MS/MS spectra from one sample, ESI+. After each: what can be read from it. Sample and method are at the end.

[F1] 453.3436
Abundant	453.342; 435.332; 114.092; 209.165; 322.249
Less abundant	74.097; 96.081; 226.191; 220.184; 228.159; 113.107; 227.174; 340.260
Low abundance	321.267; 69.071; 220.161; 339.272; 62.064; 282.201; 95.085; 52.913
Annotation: The ion is C24H45N4O4+. Likely class: Lactams. tR 228 s.
Annotated peaks: m/z 453.342 precursor; m/z 340.260 C18H34N3O3+; m/z 322.249 C18H32N3O2+; m/z 228.159 C12H22NO3+; m/z 226.191 C12H24N3O+; m/z 209.165 C12H21N2O+; m/z 114.092 C6H12NO+; m/z 113.107 C6H13N2+; m/z 96.081 C6H10N+; m/z 95.085 C7H11+; m/z 74.097 C4H12N+; m/z 69.071 C5H9+

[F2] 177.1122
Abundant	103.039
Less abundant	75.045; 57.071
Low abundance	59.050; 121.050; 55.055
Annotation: [M+H]+ of C8H16O4, probably (2-butoxyethoxy)acetic acid, CCCCOCCOCC(=O)O. Likely class: Carboxylic acids and derivatives. tR 262 s.
Annotated peaks: m/z 103.039 C4H7O3+ (*CCOCC(=O)O); m/z 75.045 C3H7O2+; m/z 59.050 C3H7O+; m/z 57.071 C4H9+ (*CCCC)
Chance of each structure for C8H16O4 [M+H]+: (2-butoxyethoxy)acetic acid, CCCCOCCOCC(=O)O 72%; other 28%

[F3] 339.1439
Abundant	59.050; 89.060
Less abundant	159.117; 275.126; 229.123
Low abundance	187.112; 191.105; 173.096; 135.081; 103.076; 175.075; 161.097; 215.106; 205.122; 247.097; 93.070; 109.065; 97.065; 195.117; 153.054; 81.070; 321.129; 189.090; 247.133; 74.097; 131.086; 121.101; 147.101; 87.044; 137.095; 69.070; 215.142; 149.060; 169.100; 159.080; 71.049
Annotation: Tentative composition C17H23O7+. A better scan would help confirm this. tR 257 s.
Annotated peaks: m/z 247.133 C15H19O3+ (loss of C2H4O4); m/z 247.097 C14H15O4+ (loss of C3H8O3); m/z 229.123 C15H17O2+; m/z 215.106 C14H15O2+; m/z 205.122 C13H17O2+; m/z 195.117 C15H15+; m/z 187.112 C13H15O+; m/z 175.075 C11H11O2+; m/z 173.096 C12H13O+; m/z 161.097 C11H13O+; m/z 159.117 C12H15+; m/z 159.080 C11H11O+; m/z 153.054 C8H9O3+; m/z 149.060 C9H9O2+; m/z 147.101 C7H15O3+; m/z 137.095 C9H13O+; m/z 135.081 C9H11O+; m/z 131.086 C10H11+; m/z 121.101 C9H13+; m/z 109.065 C7H9O+; m/z 103.076 C5H11O2+; m/z 97.065 C6H9O+; m/z 93.070 C7H9+; m/z 89.060 C4H9O2+; m/z 87.044 C4H7O2+; m/z 81.070 C6H9+; m/z 71.049 C4H7O+; m/z 69.070 C5H9+; m/z 59.050 C3H7O+

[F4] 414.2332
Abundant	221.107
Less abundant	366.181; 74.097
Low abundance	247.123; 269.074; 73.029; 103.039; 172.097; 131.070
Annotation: Fragments with one fitting formula: 172.097 C8H14NO3+, 103.039 C4H7O3+. tR 244 s.

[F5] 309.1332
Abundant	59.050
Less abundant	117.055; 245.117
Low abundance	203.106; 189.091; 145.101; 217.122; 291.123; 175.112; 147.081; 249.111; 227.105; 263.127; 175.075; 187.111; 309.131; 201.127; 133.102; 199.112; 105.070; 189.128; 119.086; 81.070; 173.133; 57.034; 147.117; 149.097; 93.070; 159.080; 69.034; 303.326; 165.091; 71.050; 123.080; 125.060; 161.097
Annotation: C16H21O6+; most likely C16H20O6 as [M+H]+. No structure assigned. tR 264 s.
Annotated peaks: m/z 309.131 precursor; m/z 291.123 C16H19O5+ (loss of H2O); m/z 263.127 C15H19O4+ (loss of CH2O2); m/z 245.117 C15H17O3+ (loss of CH2O2 + H2O); m/z 217.122 C14H17O2+ (loss of C2H4O4); m/z 201.127 C14H17O+; m/z 199.112 C14H15O+; m/z 189.128 C13H17O+; m/z 189.091 C12H13O2+; m/z 175.112 C12H15O+; m/z 175.075 C11H11O2+; m/z 173.133 C13H17+; m/z 165.091 C10H13O2+; m/z 159.080 C11H11O+; m/z 149.097 C10H13O+; m/z 147.117 C11H15+; m/z 147.081 C10H11O+; m/z 145.101 C11H13+; m/z 133.102 C10H13+; m/z 125.060 C7H9O2+; m/z 123.080 C8H11O+; m/z 119.086 C9H11+; m/z 117.055 C5H9O3+; m/z 105.070 C8H9+; m/z 93.070 C7H9+; m/z 81.070 C6H9+; m/z 71.050 C4H7O+; m/z 69.034 C4H5O+; m/z 59.050 C3H7O+; m/z 57.034 C3H5O+

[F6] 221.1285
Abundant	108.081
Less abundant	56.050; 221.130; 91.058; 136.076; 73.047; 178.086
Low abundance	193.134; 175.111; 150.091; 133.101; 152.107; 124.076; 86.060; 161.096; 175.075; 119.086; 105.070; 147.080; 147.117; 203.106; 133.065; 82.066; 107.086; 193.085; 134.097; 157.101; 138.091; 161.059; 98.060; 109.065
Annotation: C12H17N2O2+; most likely C12H16N2O2 as [M+H]+. No structure assigned. tR 250 s.
Annotated peaks: m/z 221.130 precursor; m/z 193.134 C11H17N2O+ (loss of CO); m/z 178.086 C10H12NO2+ (loss of C2H5N); m/z 152.107 C9H14NO+ (loss of C3H3NO); m/z 150.091 C9H12NO+ (loss of C3H5NO); m/z 136.076 C8H10NO+ (loss of C4H7NO); m/z 133.101 C10H13+ (loss of C2H4N2O2); m/z 124.076 C7H10NO+ (loss of C5H7NO); m/z 108.081 C7H10N+; m/z 86.060 C4H8NO+; m/z 56.050 C3H6N+

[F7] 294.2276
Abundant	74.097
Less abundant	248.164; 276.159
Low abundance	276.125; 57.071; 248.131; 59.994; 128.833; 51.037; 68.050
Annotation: Tentative composition C14H32NO5+. tR 229 s.
Annotated peaks: m/z 74.097 C4H12N+; m/z 68.050 C4H6N+; m/z 57.071 C4H9+

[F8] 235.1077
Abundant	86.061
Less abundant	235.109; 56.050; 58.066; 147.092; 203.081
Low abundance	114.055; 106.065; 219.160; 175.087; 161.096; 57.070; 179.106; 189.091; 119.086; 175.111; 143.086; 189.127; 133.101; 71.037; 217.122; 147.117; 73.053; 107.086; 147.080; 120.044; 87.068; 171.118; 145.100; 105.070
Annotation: C12H15N2O3+; most likely C12H14N2O3 as [M+H]+. No structure assigned. tR 254 s.
Annotated peaks: m/z 235.109 precursor; m/z 203.081 C11H11N2O2+ (loss of CH4O); m/z 179.106 C11H15O2+ (loss of CN2O); m/z 175.087 C10H11N2O+ (loss of C2H4O2); m/z 161.096 C11H13O+ (loss of CH2N2O2); m/z 147.092 C9H11N2+ (loss of C3H4O3); m/z 114.055 C5H8NO2+; m/z 106.065 C7H8N+; m/z 86.061 C4H8NO+; m/z 58.066 C3H8N+; m/z 57.070 C4H9+; m/z 56.050 C3H6N+

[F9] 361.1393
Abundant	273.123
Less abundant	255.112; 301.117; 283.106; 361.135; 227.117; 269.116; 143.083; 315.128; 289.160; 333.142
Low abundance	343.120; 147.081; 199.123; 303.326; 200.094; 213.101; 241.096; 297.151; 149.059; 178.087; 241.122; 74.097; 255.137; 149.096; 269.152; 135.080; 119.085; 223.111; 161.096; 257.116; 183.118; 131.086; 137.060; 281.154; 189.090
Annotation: Tentative composition C18H21N2O6+. A better scan would help confirm this. tR 230 s.
Annotated peaks: m/z 283.106 C13H17NO6+•; m/z 273.123 C15H17N2O3+ (loss of C3H4O3); m/z 255.137 C17H19O2+; m/z 255.112 C15H15N2O2+; m/z 241.122 C16H17O2+; m/z 227.117 C11H17NO4+•; m/z 223.111 C16H15O+; m/z 199.123 C13H15N2+; m/z 189.090 C12H13O2+; m/z 183.118 C14H15+; m/z 178.087 C10H12NO2+; m/z 161.096 C11H13O+; m/z 149.096 C10H13O+; m/z 149.059 C9H9O2+; m/z 147.081 C10H11O+; m/z 137.060 C8H9O2+; m/z 135.080 C9H11O+; m/z 131.086 C10H11+; m/z 119.085 C9H11+; m/z 74.097 C4H12N+

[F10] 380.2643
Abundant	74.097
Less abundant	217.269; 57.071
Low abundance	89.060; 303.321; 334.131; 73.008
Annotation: Tentative composition C18H38NO7+. tR 259 s.
Annotated peaks: m/z 89.060 C4H9O2+; m/z 74.097 C4H12N+; m/z 57.071 C4H9+

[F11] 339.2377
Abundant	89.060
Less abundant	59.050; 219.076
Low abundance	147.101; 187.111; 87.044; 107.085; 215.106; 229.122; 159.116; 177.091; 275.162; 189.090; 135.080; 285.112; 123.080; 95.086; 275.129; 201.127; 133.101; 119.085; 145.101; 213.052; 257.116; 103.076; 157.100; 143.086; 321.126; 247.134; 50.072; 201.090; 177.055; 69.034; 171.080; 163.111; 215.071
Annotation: C16H35O7+; most likely C16H34O7 as [M+H]+. No structure assigned. Likely class: Organooxygen compounds. tR 262 s.
Annotated peaks: m/z 177.091 C11H13O2+; m/z 159.116 C12H15+; m/z 145.101 C11H13+; m/z 143.086 C11H11+; m/z 135.080 C9H11O+; m/z 133.101 C10H13+; m/z 123.080 C8H11O+; m/z 119.085 C9H11+; m/z 107.085 C8H11+; m/z 103.076 C5H11O2+; m/z 95.086 C7H11+; m/z 89.060 C4H9O2+; m/z 87.044 C4H7O2+; m/z 59.050 C3H7O+

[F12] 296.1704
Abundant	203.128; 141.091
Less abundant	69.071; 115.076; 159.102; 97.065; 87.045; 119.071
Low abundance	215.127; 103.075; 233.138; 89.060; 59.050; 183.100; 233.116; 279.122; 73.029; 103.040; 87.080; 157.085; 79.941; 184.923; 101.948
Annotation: C12H26NO7+; most likely C12H22O7 as [M+NH4]+. No structure assigned. tR 262 s.
Annotated peaks: m/z 233.138 C11H21O5+ (loss of CH5NO2); m/z 203.128 C10H19O4+ (loss of C2H7NO3); m/z 159.102 C8H15O3+; m/z 141.091 C8H13O2+; m/z 119.071 C5H11O3+; m/z 115.076 C6H11O2+; m/z 103.075 C5H11O2+; m/z 97.065 C6H9O+; m/z 89.060 C4H9O2+; m/z 87.045 C4H7O2+; m/z 73.029 C3H5O2+; m/z 69.071 C5H9+; m/z 59.050 C3H7O+

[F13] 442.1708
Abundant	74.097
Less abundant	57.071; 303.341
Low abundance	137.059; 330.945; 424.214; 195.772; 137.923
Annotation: Fragments with one fitting formula: 74.097 C4H12N+. Ranked ion formulas (unconfirmed): C20H28NO10+ (35% of fragment height). tR 226 s.

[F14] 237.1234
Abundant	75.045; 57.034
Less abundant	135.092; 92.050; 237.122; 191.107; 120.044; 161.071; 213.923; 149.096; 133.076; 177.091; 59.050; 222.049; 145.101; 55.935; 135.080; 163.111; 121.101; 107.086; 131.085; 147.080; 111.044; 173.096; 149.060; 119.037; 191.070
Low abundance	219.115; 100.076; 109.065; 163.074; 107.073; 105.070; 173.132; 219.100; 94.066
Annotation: C12H17N2O3+; most likely C12H16N2O3 as [M+H]+. No structure assigned. tR 253 s.
Annotated peaks: m/z 237.122 precursor; m/z 191.070 C11H11O3+ (loss of CH6N2); m/z 177.091 C11H13O2+ (loss of CH4N2O); m/z 163.111 C11H15O+ (loss of CH2N2O2); m/z 161.071 C9H9N2O+ (loss of C3H8O2); m/z 149.096 C10H13O+ (loss of C2H4N2O2); m/z 149.060 C9H9O2+ (loss of C3H8N2O); m/z 147.080 C10H11O+ (loss of C2H6N2O2); m/z 145.101 C11H13+ (loss of CH4N2O3); m/z 135.092 C8H11N2+; m/z 135.080 C9H11O+; m/z 133.076 C8H9N2+; m/z 131.085 C10H11+; m/z 121.101 C9H13+; m/z 120.044 C7H6NO+; m/z 119.037 C7H5NO+•; m/z 111.044 C6H7O2+; m/z 109.065 C7H9O+; m/z 107.086 C8H11+; m/z 105.070 C8H9+; m/z 100.076 C5H10NO+; m/z 94.066 C6H8N+; m/z 92.050 C6H6N+; m/z 75.045 C3H7O2+; m/z 59.050 C3H7O+; m/z 57.034 C3H5O+

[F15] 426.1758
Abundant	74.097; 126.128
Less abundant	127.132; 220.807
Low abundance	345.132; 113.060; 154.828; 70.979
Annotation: Fragments with one fitting formula: 126.128 C8H16N+, 113.060 C6H9O2+. tR 241 s.

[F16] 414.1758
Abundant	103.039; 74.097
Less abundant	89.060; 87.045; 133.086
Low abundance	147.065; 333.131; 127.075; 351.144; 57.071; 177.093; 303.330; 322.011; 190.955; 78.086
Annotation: The ion is C19H28NO9+. A better scan would help confirm this. tR 242 s.
Annotated peaks: m/z 351.144 C18H23O7+ (loss of CH5NO2); m/z 147.065 C6H11O4+; m/z 133.086 C6H13O3+; m/z 127.075 C7H11O2+; m/z 103.039 C4H7O3+; m/z 89.060 C4H9O2+; m/z 87.045 C4H7O2+; m/z 57.071 C4H9+

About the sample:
Source given for the study: environmental samples
Instrument: Q Exactive HF
Preparation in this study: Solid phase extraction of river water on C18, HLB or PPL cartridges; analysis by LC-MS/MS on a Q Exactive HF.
Extract: HLB solid phase extraction
Material: river water dissolved organic matter
Project: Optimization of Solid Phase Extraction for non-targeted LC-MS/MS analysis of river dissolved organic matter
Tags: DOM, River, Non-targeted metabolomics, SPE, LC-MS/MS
